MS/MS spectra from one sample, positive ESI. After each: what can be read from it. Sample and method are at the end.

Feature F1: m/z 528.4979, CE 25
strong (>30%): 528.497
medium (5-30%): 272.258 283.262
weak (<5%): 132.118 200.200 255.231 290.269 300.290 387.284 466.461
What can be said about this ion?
Ion formula probably C32H66NO4+. Observed at 347 s.

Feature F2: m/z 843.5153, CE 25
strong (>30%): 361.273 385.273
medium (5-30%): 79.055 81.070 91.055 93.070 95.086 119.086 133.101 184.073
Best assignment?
Ion formula probably C46H77NaO10P+. This ion alone may not settle the call. Observed at 347 s.
Assigned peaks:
  79.055 C6H7+
  81.070 C6H9+
  91.055 C7H7+
  93.070 C7H9+
  95.086 C7H11+
  119.086 C9H11+
  133.101 C10H13+
  184.073 C9H12O4+•
  361.273 C21H38NaO3+

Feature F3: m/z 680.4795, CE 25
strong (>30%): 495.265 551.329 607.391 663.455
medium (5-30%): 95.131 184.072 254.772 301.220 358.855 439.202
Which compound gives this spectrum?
[M+NH4]+ of C42H63O4P; probably Tris(2,4-di-tert-butylphenyl)phosphate, CC(C)(C)c1ccc(OP(=O)(Oc2ccc(C(C)(C)C)cc2C(C)(C)C)Oc2ccc(C(C)(C)C)cc2C(C)(C)C)c(C(C)(C)C)c1 or a near isomer. Class: Organic phosphoric acids and derivatives. Observed at 327 s.
Assigned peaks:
  439.202 C26H32O4P+
  495.265 C30H40O4P+
  551.329 C34H48O4P+
  607.391 C38H56O4P+ loss of C4H11N
  663.455 C42H64O4P+ loss of NH3
Possible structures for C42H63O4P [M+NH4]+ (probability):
  Tris(2,4-di-tert-butylphenyl)phosphate, CC(C)(C)c1ccc(OP(=O)(Oc2ccc(C(C)(C)C)cc2C(C)(C)C)Oc2ccc(C(C)(C)C)cc2C(C)(C)C)c(C(C)(C)C)c1: 0.35
  tris(3,5-ditert-butylphenyl) phosphate, CC(C)(C)c1cc(OP(=O)(Oc2cc(C(C)(C)C)cc(C(C)(C)C)c2)Oc2cc(C(C)(C)C)cc(C(C)(C)C)c2)cc(C(C)(C)C)c1: 0.04
  none of these: 0.61

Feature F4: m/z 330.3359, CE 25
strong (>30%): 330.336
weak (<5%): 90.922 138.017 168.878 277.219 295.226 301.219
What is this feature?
Ion formula probably C20H44NO2+. Observed at 324 s.

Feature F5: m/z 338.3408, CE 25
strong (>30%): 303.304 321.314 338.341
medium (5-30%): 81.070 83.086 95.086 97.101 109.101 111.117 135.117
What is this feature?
Ion formula C22H44NO+; adduct and structure open. Class: Fatty Acyls. Observed at 349 s.
Assigned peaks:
  81.070 C6H9+
  83.086 C6H11+
  95.086 C7H11+
  97.101 C7H13+
  109.101 C8H13+
  111.117 C8H15+
  135.117 C10H15+
  338.341 C22H44NO+ (precursor)

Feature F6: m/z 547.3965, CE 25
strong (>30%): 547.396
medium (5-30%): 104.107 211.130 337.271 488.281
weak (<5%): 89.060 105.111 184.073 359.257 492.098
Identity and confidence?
Small ions: 104.107 C5H14NO+, 89.060 C4H9O2+. Observed at 331 s.

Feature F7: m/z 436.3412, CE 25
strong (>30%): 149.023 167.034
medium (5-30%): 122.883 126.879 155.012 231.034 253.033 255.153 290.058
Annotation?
Ion formula probably C26H46NO4+. Observed at 322 s.

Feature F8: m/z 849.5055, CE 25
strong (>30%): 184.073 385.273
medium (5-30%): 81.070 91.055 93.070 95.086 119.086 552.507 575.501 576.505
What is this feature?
Small ions: 119.086 C9H11+, 95.086 C7H11+, 93.070 C7H9+, 91.055 C7H7+, 81.070 C6H9+. Observed at 333 s.

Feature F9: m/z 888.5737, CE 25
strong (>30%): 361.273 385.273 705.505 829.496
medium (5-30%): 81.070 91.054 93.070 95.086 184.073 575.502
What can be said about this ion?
Ion formula probably C50H83NO10P+. This spectrum alone may not be enough to confirm it. Observed at 350 s.
Assigned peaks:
  81.070 C6H9+
  91.054 C7H7+
  93.070 C7H9+
  95.086 C7H11+
  184.073 C5H15NO4P+
  385.273 C18H42O6P+
  575.502 C37H67O4+

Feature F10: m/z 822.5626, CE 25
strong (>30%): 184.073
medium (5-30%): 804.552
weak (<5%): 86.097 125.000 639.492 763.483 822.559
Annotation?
C46H81NO9P+; most likely C46H80NO9P as [M+H]+. No structure assigned. Class: Glycerophospholipids. Observed at 350 s.
Assigned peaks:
  86.097 C5H12N+
  184.073 C5H15NO4P+
  639.492 C41H68O3P+
  822.559 C46H81NO9P+ (precursor)

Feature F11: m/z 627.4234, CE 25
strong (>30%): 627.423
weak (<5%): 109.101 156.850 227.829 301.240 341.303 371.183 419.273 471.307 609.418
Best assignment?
Ion formula probably C36H60NaO7+. A better scan would help confirm this. Observed at 346 s.

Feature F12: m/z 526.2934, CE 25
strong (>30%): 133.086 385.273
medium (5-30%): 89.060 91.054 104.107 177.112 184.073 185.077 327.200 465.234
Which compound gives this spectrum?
Ion formula C27H45NO7P+; adduct and structure open. Class: Glycerophospholipids. The spectrum may be mixed. Observed at 322 s.
Assigned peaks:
  91.054 C7H7+
  104.107 C5H14NO+
  184.073 C5H15NO4P+
  327.200 C24H25N+•

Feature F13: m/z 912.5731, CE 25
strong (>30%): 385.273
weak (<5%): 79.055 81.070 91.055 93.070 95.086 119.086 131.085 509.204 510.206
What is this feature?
Ion formula probably C52H83NO10P+. Observed at 334 s.
Assigned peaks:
  79.055 C6H7+
  91.055 C7H7+
  93.070 C7H9+
  119.086 C9H11+
  385.273 C18H42O6P+

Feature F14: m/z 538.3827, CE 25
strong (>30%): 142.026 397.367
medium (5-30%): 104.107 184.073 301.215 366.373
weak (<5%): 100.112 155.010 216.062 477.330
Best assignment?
Ion formula probably C27H57NO7P+. Class: Glycerophospholipids. A better scan would help confirm this. Observed at 348 s.
Assigned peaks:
  104.107 C5H14NO+
  142.026 C2H9NO4P+
  155.010 C3H8O5P+
  184.073 C9H12O4+•
  366.373 C24H48NO+
  397.367 C25H49O3+

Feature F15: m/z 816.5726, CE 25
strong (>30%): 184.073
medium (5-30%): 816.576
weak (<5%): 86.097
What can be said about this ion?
Ion formula probably C44H83NO10P+. Class: Glycerophospholipids. Observed at 338 s.
Assigned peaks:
  86.097 C5H12N+
  184.073 C5H15NO4P+
  816.576 C44H83NO10P+ (precursor)

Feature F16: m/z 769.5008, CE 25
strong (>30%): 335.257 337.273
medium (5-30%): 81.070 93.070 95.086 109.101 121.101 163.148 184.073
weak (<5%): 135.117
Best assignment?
Ion formula probably C42H74O10P+. Observed at 349 s.

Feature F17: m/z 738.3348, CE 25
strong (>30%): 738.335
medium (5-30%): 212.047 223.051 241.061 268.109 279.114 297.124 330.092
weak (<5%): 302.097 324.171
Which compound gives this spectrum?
Formula candidates: C40H49N3NaO9+ (score 0.41, explains 96%). Observed at 336 s.

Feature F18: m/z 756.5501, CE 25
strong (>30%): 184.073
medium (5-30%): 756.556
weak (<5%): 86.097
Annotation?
C42H79NO8P+; most likely C42H78NO8P as [M+H]+. No structure assigned. Class: Glycerophospholipids. Observed at 350 s.
Assigned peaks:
  184.073 C5H15NO4P+
  756.556 C42H79NO8P+ (precursor)

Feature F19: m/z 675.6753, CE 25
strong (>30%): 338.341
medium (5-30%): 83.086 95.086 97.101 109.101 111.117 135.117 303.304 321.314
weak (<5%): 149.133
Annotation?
Ion formula C44H87N2O2+; adduct and structure open. Observed at 347 s.

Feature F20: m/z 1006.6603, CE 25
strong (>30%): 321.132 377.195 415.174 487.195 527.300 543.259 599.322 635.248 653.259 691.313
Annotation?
Not annotated. Observed at 336 s.

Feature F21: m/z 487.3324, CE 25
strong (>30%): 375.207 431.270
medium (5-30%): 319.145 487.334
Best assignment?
Formula candidates: C32H43N2O2+ (score 0.12, explains 89%). Observed at 341 s.

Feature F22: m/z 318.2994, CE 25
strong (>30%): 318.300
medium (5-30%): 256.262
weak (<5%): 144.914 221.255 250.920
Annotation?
Ion formula probably C18H40NO3+. Observed at 339 s.

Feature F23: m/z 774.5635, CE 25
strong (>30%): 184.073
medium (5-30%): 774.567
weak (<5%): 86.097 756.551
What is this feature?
Likely the lipid PC 34:2;O (C42H80NO9P, [M+H]+). Observed at 316 s.
Assigned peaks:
  184.073 C5H15NO4P+
  774.567 C42H81NO9P+ (precursor)

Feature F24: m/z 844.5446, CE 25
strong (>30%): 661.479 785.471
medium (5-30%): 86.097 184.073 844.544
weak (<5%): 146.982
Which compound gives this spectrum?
Likely the lipid PC 38:6;O (C46H80NO9P, [M+Na]+). Observed at 331 s.
Assigned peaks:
  86.097 C5H12N+
  146.982 C2H5NaO4P+
  844.544 C46H80NNaO9P+ (precursor)

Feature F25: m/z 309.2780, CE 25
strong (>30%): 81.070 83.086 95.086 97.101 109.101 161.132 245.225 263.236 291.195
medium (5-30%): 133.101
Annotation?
Ion formula C20H37O2+; adduct and structure open. Class: Fatty Acyls. Observed at 328 s.
Assigned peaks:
  81.070 C6H9+
  83.086 C6H11+
  95.086 C7H11+
  97.101 C7H13+
  109.101 C8H13+
  133.101 C10H13+
  161.132 C12H17+

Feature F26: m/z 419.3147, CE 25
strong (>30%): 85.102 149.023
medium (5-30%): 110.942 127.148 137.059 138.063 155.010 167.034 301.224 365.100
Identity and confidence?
C26H43O4+; most likely C26H42O4 as [M+H]+. No structure assigned. Class: Benzene and substituted derivatives. Observed at 346 s.
Assigned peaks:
  85.102 C6H13+
  127.148 C9H19+
  137.059 C8H9O2+
  149.023 C8H5O3+
  167.034 C8H7O4+
Possible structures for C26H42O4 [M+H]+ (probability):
  Diisononyl phthalate, CC(C)CCCCCCOC(=O)c1ccccc1C(=O)OCCCCCCC(C)C: 0.30
  Bis(3,5,5-trimethylhexyl) phthalate, CC(CCOC(=O)c1ccccc1C(=O)OCCC(C)CC(C)(C)C)CC(C)(C)C: 0.06
  Dinonyl phthalate, CCCCCCCCCOC(=O)c1ccccc1C(=O)OCCCCCCCCC: 0.05
  none of these: 0.59

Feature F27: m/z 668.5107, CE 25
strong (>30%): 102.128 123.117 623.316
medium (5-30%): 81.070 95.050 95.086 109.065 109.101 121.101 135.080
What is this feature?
Small ions: 123.117 C9H15+, 121.101 C9H13+, 109.101 C8H13+, 109.065 C7H9O+, 102.128 C6H16N+, 95.086 C7H11+, 95.050 C6H7O+, 81.070 C6H9+. Observed at 333 s.

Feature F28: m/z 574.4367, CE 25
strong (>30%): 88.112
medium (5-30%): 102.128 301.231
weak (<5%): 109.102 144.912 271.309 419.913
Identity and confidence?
Small ions: 102.128 C6H16N+, 88.112 C5H14N+. Observed at 340 s.

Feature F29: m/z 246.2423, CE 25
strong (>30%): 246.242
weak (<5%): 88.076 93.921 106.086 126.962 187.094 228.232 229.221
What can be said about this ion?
Ion formula C14H32NO2+; adduct and structure open. Observed at 319 s.

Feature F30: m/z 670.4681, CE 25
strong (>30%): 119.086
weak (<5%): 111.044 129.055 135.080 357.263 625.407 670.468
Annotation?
Ion formula probably C40H64NO7+. Observed at 327 s.
Assigned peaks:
  119.086 C9H11+
  129.055 C6H9O3+
  670.468 C40H64NO7+ (precursor)

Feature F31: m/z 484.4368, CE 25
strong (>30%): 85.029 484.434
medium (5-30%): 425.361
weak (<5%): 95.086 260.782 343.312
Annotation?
Small ions: 85.029 C4H5O2+. Formula candidates: C29H58NO4+ (score 0.15, explains 59%). Observed at 326 s.

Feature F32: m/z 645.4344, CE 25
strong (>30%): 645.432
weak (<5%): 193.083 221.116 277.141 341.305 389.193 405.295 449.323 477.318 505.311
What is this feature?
Ion formula probably C36H62NaO8+. This ion alone may not settle the call. Observed at 315 s.
Assigned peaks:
  221.116 C11H18NaO3+
  277.141 C14H22NaO4+
  341.305 C21H41O3+
  389.193 C20H30NaO6+
  449.323 C25H46NaO5+
  477.318 C26H46NaO6+
  645.432 C36H62NaO8+ (precursor)

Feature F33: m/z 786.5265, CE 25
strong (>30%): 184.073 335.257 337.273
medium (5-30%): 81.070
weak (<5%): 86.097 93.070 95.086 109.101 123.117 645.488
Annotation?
Lipid PS 36:3 (C42H76NO10P, [M+H]+); chains and positions are not fixed. Observed at 348 s.

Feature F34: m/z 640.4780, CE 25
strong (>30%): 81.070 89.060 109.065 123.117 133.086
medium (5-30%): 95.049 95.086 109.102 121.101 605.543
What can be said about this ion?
C36H66NO8+; most likely C36H62O8 as [M+NH4]+. No structure assigned. A better scan would help confirm this. Observed at 335 s.
Assigned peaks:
  81.070 C6H9+
  95.049 C6H7O+
  95.086 C7H11+
  109.065 C7H9O+
  109.102 C8H13+
  121.101 C9H13+
  123.117 C9H15+

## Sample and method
Instrument: Thermo Q Exactive Plus Orbitrap
Run type: pooled QC
Method: positive mode, reversed phase C18
Run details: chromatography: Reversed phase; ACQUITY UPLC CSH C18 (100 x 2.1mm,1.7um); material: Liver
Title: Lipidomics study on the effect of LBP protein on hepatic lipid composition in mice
